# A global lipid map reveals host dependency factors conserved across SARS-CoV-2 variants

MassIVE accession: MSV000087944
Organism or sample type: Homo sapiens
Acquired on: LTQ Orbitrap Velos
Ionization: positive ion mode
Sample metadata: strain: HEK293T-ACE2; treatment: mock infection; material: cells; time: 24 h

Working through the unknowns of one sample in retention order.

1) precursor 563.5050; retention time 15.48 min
strong (>30%): 95.086 [C7H11+] 97.102 [C7H13+] 109.102 [C8H13+] 123.117 [C9H15+] 563.506 [C36H67O4+ (precursor)]
medium (5-30%): 111.117 [C8H15+] 121.102 [C9H13+] 135.117 [C10H15+] 137.133 [C10H17+] 151.149 [C11H19+]
-> C36H67O4+; most likely C36H68O5 as [M+H-H2O]+. No structure assigned. Class: Glycerolipids. (p = 0.88)

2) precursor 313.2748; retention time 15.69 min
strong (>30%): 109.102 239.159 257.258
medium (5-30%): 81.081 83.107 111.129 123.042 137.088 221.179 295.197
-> Ion formula probably C19H37O3+. Some main peaks are unassigned, so the spectrum may be mixed.

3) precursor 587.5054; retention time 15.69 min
strong (>30%): 95.086 [C7H11+] 313.275 [C19H37O3+] 587.504 [C38H67O4+ (precursor)]
medium (5-30%): 93.070 [C7H9+] 107.086 [C8H11+] 109.102 [C8H13+] 121.102 [C9H13+] 123.117 [C9H15+] 135.117 [C10H15+] 191.180 [C14H23+]
-> Ion formula probably C38H67O4+.

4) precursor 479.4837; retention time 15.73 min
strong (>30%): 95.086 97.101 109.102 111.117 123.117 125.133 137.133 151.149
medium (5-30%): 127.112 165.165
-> Tentative formulas, best first: C32H63O2+, score 0.76. If C32H63O2+: fragments: 165.165 C12H21+, 151.149 C11H19+, 137.133 C10H17+, 127.112 C8H15O+, 125.133 C9H17+, 123.117 C9H15+, 111.117 C8H15+, 109.102 C8H13+, 97.101 C7H13+, 95.086 C7H11+.

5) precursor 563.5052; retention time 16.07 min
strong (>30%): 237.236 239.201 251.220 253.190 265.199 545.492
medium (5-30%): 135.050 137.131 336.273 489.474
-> Ion formula probably C36H67O4+. Some main peaks are unassigned, so the spectrum may be mixed.

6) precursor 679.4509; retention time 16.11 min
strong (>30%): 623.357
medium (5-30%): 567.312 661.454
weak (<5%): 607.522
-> Ion formula probably C42H64O5P+. A better scan would help confirm this. Some main peaks are unassigned, so the spectrum may be mixed.

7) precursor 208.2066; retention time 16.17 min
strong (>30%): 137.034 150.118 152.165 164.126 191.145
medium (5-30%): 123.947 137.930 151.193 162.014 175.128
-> Ion formula probably C14H26N+. A better scan would help confirm this. Some main peaks are unassigned, so the spectrum may be mixed.

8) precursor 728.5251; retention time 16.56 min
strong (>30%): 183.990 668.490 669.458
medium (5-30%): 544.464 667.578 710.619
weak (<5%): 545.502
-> Ion formula probably C38H76NNaO8P+. A better scan would help confirm this. Some main peaks are unassigned, so the spectrum may be mixed.

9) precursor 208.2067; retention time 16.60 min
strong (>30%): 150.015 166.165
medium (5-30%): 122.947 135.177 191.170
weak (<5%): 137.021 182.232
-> Ion formula probably C14H26N+. A better scan would help confirm this. Some main peaks are unassigned, so the spectrum may be mixed.

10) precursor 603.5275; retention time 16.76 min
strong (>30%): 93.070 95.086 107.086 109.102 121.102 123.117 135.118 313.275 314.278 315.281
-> Ion formula probably C39H69O4+. The selected precursor is its M+2 isotope peak. (p = 0.81)

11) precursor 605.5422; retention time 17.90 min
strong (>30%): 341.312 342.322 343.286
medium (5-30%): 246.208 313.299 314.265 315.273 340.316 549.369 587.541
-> Ion formula probably C39H71O4+. The selected precursor is its M+2 isotope peak.

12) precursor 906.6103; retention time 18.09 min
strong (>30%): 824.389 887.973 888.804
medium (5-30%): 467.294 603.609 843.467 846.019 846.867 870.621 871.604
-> Ion formula probably C47H89NO13P+. A better scan would help confirm this. Some main peaks are unassigned, so the spectrum may be mixed.

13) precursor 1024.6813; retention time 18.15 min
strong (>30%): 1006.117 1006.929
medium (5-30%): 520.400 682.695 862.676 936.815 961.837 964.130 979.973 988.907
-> Ion formula probably C52H98NO18+. A better scan would help confirm this. Some main peaks are unassigned, so the spectrum may be mixed.

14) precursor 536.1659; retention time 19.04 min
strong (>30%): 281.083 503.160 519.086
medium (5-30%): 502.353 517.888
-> Reads as siloxane background ion. A better scan would help confirm this. (p = 0.93)

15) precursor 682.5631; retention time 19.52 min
strong (>30%): 264.270 [C18H34N+]
medium (5-30%): 252.270 [C17H34N+] 282.280 [C18H36NO+]
weak (<5%): 504.516 [C34H66NO+]
-> Likely the lipid HexCer 34:1;O2 (C40H77NO8, [M+H-H2O]+). (p = 0.81)

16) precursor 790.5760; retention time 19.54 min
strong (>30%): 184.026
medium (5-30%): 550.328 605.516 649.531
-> Ion formula probably C46H81NO7P+. Some main peaks are unassigned, so the spectrum may be mixed.

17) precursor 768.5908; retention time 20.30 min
strong (>30%): 184.032 627.568
medium (5-30%): 625.598 [C43H77O2+] 626.631 708.586 709.506
weak (<5%): 585.470 [C34H66O5P+]
-> Ion formula probably C44H83NO7P+. (p = 0.51)

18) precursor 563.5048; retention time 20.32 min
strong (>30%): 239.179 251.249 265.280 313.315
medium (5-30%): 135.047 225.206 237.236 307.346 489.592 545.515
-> The ion is C36H67O4+. A better scan would help confirm this. Some main peaks are unassigned, so the spectrum may be mixed.

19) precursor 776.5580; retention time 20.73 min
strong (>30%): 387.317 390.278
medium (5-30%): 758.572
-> Likely the lipid PE O-40:7 (C45H78NO7P, [M+H]+). (p = 0.81)

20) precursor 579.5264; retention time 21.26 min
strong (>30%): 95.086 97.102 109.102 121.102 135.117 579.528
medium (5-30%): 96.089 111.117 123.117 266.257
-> Low-mass fragments fit 135.117 C10H15+, 123.117 C9H15+, 121.102 C9H13+, 111.117 C8H15+, 109.102 C8H13+, 97.102 C7H13+, 95.086 C7H11+.

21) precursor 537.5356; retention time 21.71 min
strong (>30%): 282.280 [C18H36NO+] 299.307 [C18H39N2O+]
medium (5-30%): 281.297 [C18H37N2+]
-> [M+H]+ of C34H68N2O2; probably N-[2-(hexadecanoylamino)ethyl]hexadecanamide, CCCCCCCCCCCCCCCC(=O)NCCNC(=O)CCCCCCCCCCCCCCC or a near isomer. Class: Fatty Acyls. (p = 0.73).
Candidates for C34H68N2O2 [M+H]+, with the chance of each: N-[2-(hexadecanoylamino)ethyl]hexadecanamide, CCCCCCCCCCCCCCCC(=O)NCCNC(=O)CCCCCCCCCCCCCCC, p=0.73; 2-hexyl-N-[2-(2-hexyldecanoylamino)ethyl]decanamide, CCCCCCCCC(CCCCCC)C(=O)NCCNC(=O)C(CCCCCC)CCCCCCCC, p=0.04; none of these, p=0.23

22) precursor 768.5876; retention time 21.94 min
strong (>30%): 709.517 [C39H75NaO7P+ (loss of C3H9N)] 768.591 [C42H84NNaO7P+ (precursor)]
medium (5-30%): 146.982 [C2H5NaO4P+] 563.542 585.524
-> Ion formula probably C42H84NNaO7P+. Class: Glycerophospholipids. (p = 0.72)

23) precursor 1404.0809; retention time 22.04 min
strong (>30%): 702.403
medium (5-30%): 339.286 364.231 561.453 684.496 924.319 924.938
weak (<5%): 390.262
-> Ion formula probably C78H153N2O14P2+. Another ion of the same compound would help confirm this. Some main peaks are unassigned, so the spectrum may be mixed.

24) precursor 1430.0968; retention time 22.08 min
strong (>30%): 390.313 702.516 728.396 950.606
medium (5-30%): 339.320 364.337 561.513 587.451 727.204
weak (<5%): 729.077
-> The ion is C78H156N2NaO14P2+. Another ion of the same compound would help confirm this. Some main peaks are unassigned, so the spectrum may be mixed.

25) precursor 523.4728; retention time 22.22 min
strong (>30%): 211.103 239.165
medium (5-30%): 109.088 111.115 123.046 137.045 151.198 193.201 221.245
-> The ion is C33H63O4+. A better scan would help confirm this. Some main peaks are unassigned, so the spectrum may be mixed.

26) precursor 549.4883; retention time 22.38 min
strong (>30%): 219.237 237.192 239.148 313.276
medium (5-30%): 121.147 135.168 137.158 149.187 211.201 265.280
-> The ion is C35H65O4+. A better scan would help confirm this. Some main peaks are unassigned, so the spectrum may be mixed.

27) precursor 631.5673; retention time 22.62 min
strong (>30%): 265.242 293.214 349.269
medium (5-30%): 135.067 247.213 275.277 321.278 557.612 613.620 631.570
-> The ion is C41H75O4+. A better scan would help confirm this. Some main peaks are unassigned, so the spectrum may be mixed.

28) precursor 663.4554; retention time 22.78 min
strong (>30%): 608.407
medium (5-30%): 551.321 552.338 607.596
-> The ion is C42H64O4P+. A better scan would help confirm this. Some main peaks are unassigned, so the spectrum may be mixed.

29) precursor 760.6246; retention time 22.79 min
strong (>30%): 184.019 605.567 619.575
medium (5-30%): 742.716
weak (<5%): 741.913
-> Ion formula probably C43H87NO7P+. A better scan would help confirm this.

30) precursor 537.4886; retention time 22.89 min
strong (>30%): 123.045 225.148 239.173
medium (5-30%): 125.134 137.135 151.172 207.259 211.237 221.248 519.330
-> Ion formula probably C34H65O4+. A better scan would help confirm this. Some main peaks are unassigned, so the spectrum may be mixed.

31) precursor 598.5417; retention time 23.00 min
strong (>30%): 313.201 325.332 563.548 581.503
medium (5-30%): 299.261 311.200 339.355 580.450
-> Ion formula probably C36H72NO5+.

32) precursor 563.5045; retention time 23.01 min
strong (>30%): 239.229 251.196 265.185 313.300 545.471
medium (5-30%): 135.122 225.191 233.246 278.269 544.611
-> The ion is C36H67O4+. A better scan would help confirm this. Some main peaks are unassigned, so the spectrum may be mixed.

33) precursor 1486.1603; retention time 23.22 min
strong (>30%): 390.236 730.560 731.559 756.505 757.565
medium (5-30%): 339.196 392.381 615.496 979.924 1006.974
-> Ion formula probably C82H164N2NaO14P2+. Another ion of the same compound would help confirm this. Some main peaks are unassigned, so the spectrum may be mixed.

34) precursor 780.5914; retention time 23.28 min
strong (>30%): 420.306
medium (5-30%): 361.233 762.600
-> Ion formula probably C45H83NO7P+. A better scan would help confirm this. (p = 0.74)
